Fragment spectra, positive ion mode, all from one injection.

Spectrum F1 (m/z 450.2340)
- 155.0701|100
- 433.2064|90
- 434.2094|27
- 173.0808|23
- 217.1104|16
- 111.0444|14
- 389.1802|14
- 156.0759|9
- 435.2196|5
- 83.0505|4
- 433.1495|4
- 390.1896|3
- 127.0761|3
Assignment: Assigned ions: 433.2064 C20H33O10+, 173.0808 C8H13O4+, 111.0444 C6H7O2+. Likely 1,4,7,14,17,20-hexaoxacyclohexacosane-8,13,21,26-tetrone, O=C1CCCCC(=O)OCCOCCOC(=O)CCCCC(=O)OCCOCCO1 (C20H32O10, [M+NH4]+). Likely class: Carboxylic acids and derivatives. Estimated probability 0.74. tR 24 s.
Ranked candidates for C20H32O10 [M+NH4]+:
- 1,4,7,14,17,20-hexaoxacyclohexacosane-8,13,21,26-tetrone, O=C1CCCCC(=O)OCCOCCOC(=O)CCCCC(=O)OCCOCCO1, p=74%
- not listed, p=26%

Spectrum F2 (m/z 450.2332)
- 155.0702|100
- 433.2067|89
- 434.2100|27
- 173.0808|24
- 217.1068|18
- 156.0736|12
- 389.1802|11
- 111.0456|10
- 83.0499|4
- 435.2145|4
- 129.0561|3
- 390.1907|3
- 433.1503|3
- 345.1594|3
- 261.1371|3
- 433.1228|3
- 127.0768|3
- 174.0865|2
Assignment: Likely 1,4,7,14,17,20-hexaoxacyclohexacosane-8,13,21,26-tetrone, O=C1CCCCC(=O)OCCOCCOC(=O)CCCCC(=O)OCCOCCO1 (C20H32O10, [M+NH4]+). Likely class: Carboxylic acids and derivatives. Estimated probability 0.74. tR 16 s.
Ranked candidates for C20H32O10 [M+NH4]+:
- 1,4,7,14,17,20-hexaoxacyclohexacosane-8,13,21,26-tetrone, O=C1CCCCC(=O)OCCOCCOC(=O)CCCCC(=O)OCCOCCO1, p=74%
- not listed, p=26%

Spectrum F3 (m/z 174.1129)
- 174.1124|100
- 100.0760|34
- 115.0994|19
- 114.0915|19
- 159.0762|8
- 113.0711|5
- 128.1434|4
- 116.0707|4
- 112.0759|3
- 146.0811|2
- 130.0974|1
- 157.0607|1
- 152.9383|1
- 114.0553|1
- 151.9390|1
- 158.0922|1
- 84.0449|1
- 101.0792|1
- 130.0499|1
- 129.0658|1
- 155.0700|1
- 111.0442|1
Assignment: Assigned ions: 114.0915 C6H12NO+, 100.0760 C5H10NO+. Ion C8H16NO3+, likely [M+H]+ of C8H15NO3; structure open. Estimated probability 0.71. tR 19 s.
Ranked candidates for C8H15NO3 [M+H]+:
- CC(=O)CC(C)NC(C)C(=O)O, p=13%
- not listed, p=87%

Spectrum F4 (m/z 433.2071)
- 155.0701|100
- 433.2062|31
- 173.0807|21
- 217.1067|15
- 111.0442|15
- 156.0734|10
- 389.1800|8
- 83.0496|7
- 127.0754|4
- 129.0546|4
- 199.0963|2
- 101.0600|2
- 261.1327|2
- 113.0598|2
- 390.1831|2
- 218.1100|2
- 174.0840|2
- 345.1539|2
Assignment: Tentatively 1,4,7,14,17,20-hexaoxacyclohexacosane-8,13,21,26-tetrone, O=C1CCCCC(=O)OCCOCCOC(=O)CCCCC(=O)OCCOCCO1 (C20H32O10, [M+H]+). Likely class: Carboxylic acids and derivatives. Estimated probability 0.67. tR 24 s.
Ranked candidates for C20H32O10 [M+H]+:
- 1,4,7,14,17,20-hexaoxacyclohexacosane-8,13,21,26-tetrone, O=C1CCCCC(=O)OCCOCCOC(=O)CCCCC(=O)OCCOCCO1, p=67%
- not listed, p=33%

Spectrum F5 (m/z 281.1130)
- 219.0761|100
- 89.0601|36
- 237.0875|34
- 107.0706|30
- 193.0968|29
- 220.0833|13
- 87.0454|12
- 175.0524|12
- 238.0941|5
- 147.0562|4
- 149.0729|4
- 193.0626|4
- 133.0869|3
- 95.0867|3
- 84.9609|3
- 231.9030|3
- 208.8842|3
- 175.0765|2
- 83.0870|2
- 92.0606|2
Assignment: Ion formula probably C13H17N2O5+. A better scan would help confirm this. Estimated probability 0.67. tR 14 s.
Ranked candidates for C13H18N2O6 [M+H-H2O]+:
- Cc1ccc(NC(=O)OCCO)cc1NC(=O)OCCO, p=21%
- not listed, p=79%

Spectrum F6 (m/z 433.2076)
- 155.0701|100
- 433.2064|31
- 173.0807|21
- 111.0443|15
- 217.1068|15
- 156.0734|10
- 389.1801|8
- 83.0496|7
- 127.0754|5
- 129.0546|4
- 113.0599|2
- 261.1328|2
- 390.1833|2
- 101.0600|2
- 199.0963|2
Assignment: Peaks explained: 389.1801 C18H29O9+, 217.1068 C10H17O5+, 173.0807 C8H13O4+, 111.0443 C6H7O2+. Tentatively 1,4,7,14,17,20-hexaoxacyclohexacosane-8,13,21,26-tetrone, O=C1CCCCC(=O)OCCOCCOC(=O)CCCCC(=O)OCCOCCO1 (C20H32O10, [M+H]+). Likely class: Carboxylic acids and derivatives. Estimated probability 0.67. tR 19 s.
Ranked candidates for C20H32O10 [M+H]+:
- 1,4,7,14,17,20-hexaoxacyclohexacosane-8,13,21,26-tetrone, O=C1CCCCC(=O)OCCOCCOC(=O)CCCCC(=O)OCCOCCO1, p=67%
- not listed, p=33%

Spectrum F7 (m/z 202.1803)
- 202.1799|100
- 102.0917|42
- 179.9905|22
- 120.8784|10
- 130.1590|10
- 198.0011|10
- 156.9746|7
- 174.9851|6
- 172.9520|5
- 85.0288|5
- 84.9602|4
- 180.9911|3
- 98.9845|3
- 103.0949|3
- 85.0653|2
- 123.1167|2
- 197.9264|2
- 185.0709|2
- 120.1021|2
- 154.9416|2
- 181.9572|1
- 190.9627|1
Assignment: [M+H]+ of C11H23NO2; a weak lead is 4-Hydroxy-1-(2-hydroxyethyl)-2,2,6,6-tetramethylpiperidine, CC1(C)CC(O)CC(C)(C)N1CCO or something close to it. tR 21 s.

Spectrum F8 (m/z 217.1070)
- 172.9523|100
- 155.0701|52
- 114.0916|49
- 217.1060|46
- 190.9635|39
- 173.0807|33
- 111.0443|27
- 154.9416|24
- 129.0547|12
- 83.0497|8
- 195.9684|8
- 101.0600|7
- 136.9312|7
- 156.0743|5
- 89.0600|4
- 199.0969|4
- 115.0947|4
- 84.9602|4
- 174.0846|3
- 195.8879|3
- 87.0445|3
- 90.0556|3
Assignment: Ion formula probably C10H17O5+. Much of the strong signal is not assigned to this ion. tR 23 s.

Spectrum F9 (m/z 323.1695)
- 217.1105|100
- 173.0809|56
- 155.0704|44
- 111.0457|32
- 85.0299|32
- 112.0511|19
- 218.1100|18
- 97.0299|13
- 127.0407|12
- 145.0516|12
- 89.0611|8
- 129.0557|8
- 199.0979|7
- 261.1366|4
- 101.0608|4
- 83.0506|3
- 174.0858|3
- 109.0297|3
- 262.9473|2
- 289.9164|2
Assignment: Composition C14H27O8+; not identified further. Likely class: Fatty Acyls. Estimated probability 0.99. tR 17 s.

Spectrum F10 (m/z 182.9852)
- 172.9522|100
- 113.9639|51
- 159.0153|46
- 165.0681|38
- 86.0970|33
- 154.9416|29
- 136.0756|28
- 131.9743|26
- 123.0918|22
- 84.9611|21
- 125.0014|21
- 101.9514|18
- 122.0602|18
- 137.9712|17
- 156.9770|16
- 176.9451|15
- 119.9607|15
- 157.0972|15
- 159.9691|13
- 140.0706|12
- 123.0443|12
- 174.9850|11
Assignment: Reads as iron adduct ion (FeC5H7N2O2+). Estimated probability 0.75. tR 18 s.

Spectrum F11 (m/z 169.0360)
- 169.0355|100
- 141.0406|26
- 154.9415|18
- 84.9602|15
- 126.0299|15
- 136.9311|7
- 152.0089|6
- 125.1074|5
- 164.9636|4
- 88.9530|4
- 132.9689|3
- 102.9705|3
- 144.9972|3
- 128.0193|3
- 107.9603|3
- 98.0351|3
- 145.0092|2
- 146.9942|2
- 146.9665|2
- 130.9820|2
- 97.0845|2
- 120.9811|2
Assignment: [M+H]+ of C5H4N4O3; a weak lead is Uric acid, O=c1[nH]c(=O)c2[nH]c(O)nc2[nH]1 or something close to it. tR 21 s.

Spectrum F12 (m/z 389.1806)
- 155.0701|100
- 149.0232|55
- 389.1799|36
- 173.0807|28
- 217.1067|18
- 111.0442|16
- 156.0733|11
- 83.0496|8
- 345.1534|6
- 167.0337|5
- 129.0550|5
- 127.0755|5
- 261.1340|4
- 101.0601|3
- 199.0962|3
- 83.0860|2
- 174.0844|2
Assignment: Tentatively 1,4,7,14,17-pentaoxacyclotricosane-8,13,18,23-tetrone, O=C1CCCCC(=O)OCCOC(=O)CCCCC(=O)OCCOCCO1 (C18H28O9, [M+H]+). Estimated probability 0.65. tR 25 s.
Ranked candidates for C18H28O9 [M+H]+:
- 1,4,7,14,17-pentaoxacyclotricosane-8,13,18,23-tetrone, O=C1CCCCC(=O)OCCOC(=O)CCCCC(=O)OCCOCCO1, p=65%
- not listed, p=35%

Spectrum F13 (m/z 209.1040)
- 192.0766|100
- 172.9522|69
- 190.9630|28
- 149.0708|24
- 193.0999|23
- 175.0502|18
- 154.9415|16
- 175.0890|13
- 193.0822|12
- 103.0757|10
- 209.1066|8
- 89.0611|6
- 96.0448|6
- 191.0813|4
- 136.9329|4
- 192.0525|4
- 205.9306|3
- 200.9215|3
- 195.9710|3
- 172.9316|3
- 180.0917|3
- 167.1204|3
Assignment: Composition C9H13N4O2+; not identified further. A better scan would help confirm this. Much of the strong signal is not assigned to this ion. tR 23 s.

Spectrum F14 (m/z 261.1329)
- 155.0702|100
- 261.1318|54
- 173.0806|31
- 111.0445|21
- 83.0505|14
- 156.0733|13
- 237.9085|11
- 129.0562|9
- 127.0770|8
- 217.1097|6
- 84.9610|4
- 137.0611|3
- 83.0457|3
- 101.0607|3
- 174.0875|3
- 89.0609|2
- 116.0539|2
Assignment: Reads as magnesium adduct ion (MgC12H19N3O2+). Estimated probability 0.65. tR 15 s.

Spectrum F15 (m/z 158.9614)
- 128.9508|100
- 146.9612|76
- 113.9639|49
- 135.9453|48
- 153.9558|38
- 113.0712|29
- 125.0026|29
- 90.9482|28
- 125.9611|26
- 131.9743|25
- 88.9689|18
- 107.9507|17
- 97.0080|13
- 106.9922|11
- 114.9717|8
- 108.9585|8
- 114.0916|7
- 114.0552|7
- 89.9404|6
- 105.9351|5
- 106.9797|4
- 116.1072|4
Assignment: Reads as inorganic or metal-containing ion. Estimated probability 0.80. tR 17 s.

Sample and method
Sample origin: Homo sapiens
Acquired on: Q Exactive
Preparation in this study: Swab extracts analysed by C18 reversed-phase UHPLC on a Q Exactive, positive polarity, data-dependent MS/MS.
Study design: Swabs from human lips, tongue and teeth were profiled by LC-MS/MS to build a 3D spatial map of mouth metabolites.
Method: C18 RP-UHPLC, Q Exactive, positive mode
Material: mouth swab
Study: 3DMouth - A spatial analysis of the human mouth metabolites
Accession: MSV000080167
